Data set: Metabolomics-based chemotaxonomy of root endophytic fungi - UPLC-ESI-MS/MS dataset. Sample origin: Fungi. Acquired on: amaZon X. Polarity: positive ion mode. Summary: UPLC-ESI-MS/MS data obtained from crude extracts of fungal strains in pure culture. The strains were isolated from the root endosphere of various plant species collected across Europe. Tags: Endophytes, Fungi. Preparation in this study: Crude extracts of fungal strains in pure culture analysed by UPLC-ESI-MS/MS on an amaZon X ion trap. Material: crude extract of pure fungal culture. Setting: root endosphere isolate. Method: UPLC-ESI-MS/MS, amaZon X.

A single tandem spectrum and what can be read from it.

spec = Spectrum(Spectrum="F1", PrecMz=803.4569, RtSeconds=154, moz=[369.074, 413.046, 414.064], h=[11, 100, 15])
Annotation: Ion formula probably C42H68NaO13+.
